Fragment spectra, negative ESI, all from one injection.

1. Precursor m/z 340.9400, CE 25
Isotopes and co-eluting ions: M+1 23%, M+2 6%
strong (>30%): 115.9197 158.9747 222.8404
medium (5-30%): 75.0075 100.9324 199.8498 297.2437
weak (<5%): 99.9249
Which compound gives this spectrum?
Likely inorganic or metal-containing ion. Confidence 0.80. RT 42 s.

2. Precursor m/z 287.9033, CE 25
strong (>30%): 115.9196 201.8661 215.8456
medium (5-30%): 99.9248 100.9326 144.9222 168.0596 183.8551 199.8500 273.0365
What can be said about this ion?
Likely inorganic or metal-containing ion. Confidence 0.80. RT 44 s.

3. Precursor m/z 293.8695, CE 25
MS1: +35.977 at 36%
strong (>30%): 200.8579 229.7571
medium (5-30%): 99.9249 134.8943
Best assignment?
Likely inorganic or metal-containing ion. Confidence 0.65. RT 40 s.

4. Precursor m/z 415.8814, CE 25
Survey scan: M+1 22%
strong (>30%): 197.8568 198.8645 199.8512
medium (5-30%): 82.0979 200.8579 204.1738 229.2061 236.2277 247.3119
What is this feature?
Likely inorganic or metal-containing ion. Confidence 0.80. RT 41 s.

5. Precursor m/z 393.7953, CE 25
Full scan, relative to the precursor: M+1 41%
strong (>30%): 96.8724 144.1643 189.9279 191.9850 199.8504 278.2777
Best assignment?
Likely inorganic or metal-containing ion. Confidence 0.65. RT 43 s.

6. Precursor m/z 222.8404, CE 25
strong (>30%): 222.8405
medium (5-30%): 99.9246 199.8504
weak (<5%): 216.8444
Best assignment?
Likely inorganic or metal-containing ion. Confidence 0.80. RT 42 s.

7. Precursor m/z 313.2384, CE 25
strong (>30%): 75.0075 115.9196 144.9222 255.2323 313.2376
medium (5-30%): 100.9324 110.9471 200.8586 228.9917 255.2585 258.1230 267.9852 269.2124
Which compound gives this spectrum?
C18H33O4-; most likely C18H34O4 as [M-H]-. No structure assigned. The spectrum may be mixed. RT 41 s.

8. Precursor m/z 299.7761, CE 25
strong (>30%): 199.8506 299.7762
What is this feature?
Likely inorganic or metal-containing ion. Confidence 0.65. RT 43 s.

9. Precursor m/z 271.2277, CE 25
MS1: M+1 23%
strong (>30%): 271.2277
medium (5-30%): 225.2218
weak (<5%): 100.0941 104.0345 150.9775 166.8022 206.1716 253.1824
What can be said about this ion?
Tentative composition C16H31O3-. RT 39 s.

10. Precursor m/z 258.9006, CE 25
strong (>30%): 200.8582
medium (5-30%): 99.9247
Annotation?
Likely inorganic or metal-containing ion. This scan alone may not settle the call. Confidence 0.78. RT 47 s.

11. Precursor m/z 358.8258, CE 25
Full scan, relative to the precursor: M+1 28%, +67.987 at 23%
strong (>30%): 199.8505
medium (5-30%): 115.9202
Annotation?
Likely inorganic or metal-containing ion. Confidence 0.65. RT 45 s.

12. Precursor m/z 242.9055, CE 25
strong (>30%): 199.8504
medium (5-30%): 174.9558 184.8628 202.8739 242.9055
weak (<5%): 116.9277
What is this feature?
Likely inorganic or metal-containing ion. Confidence 0.80. RT 46 s.

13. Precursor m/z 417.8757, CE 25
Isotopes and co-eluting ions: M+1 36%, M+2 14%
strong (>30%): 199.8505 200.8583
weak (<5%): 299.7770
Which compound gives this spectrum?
Likely inorganic or metal-containing ion. Confidence 0.80. RT 43 s.

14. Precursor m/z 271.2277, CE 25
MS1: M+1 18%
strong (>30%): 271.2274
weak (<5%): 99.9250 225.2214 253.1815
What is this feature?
Composition C16H31O3-; not identified further. RT 46 s.

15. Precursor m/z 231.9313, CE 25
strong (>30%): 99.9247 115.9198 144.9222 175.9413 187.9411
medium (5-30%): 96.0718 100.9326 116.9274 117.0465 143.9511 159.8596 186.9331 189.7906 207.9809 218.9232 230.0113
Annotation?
Likely inorganic or metal-containing ion. Confidence 0.80. RT 39 s.

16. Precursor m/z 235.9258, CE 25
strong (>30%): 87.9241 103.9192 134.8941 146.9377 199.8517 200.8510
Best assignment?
Likely inorganic or metal-containing ion. Confidence 0.80. RT 47 s.

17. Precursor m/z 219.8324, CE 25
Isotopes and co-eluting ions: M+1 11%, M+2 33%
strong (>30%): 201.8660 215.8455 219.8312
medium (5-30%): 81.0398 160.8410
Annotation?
Likely inorganic or metal-containing ion. Confidence 0.80. RT 41 s.

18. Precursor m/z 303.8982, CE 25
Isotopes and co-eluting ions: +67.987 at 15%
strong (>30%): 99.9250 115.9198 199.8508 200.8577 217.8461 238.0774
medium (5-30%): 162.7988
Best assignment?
Likely inorganic or metal-containing ion. Confidence 0.80. RT 44 s.

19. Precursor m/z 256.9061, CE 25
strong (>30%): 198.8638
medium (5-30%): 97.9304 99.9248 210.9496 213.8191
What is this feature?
Likely inorganic or metal-containing ion. This scan alone may not settle the call. Confidence 0.78. RT 45 s.

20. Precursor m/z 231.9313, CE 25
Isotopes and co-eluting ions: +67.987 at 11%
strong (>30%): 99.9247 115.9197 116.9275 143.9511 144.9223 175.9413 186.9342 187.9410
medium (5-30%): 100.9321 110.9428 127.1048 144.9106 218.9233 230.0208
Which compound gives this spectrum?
Likely inorganic or metal-containing ion. Confidence 0.80. RT 46 s.

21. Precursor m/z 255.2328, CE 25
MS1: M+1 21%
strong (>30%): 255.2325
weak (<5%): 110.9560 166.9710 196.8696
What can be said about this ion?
Tentative composition C16H31O2-. RT 45 s.

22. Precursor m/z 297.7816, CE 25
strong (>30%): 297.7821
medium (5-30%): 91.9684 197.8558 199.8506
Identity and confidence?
Likely inorganic or metal-containing ion. This scan alone may not settle the call. Confidence 0.78. RT 41 s.

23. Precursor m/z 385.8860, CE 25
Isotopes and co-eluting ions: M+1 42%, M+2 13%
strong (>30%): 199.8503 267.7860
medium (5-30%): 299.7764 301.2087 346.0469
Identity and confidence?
Likely inorganic or metal-containing ion. This scan alone may not settle the call. Confidence 0.78. RT 42 s.

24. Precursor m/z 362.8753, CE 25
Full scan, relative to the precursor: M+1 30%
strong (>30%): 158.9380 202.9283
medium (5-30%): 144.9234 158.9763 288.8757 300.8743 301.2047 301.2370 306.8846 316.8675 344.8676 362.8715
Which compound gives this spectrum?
Likely inorganic or metal-containing ion. Confidence 0.80. RT 39 s.

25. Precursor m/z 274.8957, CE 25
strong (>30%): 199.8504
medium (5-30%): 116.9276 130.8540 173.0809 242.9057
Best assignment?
Likely inorganic or metal-containing ion. Confidence 0.80. RT 40 s.

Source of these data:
Organism: Mus musculus
Acquired on: Thermo Q Exactive Plus Orbitrap
Preparation in this study: Liver lipids extracted by MTBE/methanol/water, dried under nitrogen; reversed-phase C18 UPLC; Q Exactive Plus, positive and negative ESI, MS1 200-1800, HCD MS2; LipidSearch identification.
Method: negative mode, reversed phase C18
Genotype: wild type
Material: liver
Treatment: 24 h fasting, no NAC
Project: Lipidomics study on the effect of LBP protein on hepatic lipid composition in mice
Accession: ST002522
